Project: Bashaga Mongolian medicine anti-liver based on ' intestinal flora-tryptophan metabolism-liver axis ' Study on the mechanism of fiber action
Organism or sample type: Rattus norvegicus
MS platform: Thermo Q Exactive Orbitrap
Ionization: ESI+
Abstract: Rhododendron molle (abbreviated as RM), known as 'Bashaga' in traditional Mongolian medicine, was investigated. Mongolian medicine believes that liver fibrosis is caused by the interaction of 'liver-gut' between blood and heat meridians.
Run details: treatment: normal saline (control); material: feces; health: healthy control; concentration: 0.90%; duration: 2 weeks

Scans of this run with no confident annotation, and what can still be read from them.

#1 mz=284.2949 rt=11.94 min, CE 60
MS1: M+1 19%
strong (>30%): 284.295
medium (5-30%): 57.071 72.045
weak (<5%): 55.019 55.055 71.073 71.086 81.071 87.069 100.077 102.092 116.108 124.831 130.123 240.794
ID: [M+H]+ of C18H37NO; a weak lead is N,N-dimethylhexadecanamide, CCCCCCCCCCCCCCCC(=O)N(C)C or something close to it. Confidence 0.63.
Structure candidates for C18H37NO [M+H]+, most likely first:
  N,N-dimethylhexadecanamide, CCCCCCCCCCCCCCCC(=O)N(C)C (0.63)
  none of these (0.37)

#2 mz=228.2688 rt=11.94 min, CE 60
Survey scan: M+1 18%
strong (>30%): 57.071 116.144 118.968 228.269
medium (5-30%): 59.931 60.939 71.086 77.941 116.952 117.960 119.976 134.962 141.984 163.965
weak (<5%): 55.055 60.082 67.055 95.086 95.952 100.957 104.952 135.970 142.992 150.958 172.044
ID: Best ion formula, uncertain: C15H34N+.

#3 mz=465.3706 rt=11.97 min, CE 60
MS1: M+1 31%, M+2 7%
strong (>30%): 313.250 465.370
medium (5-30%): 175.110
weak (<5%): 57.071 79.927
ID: Best ion formula, uncertain: C30H50NaO2+. This scan alone may not settle the call.
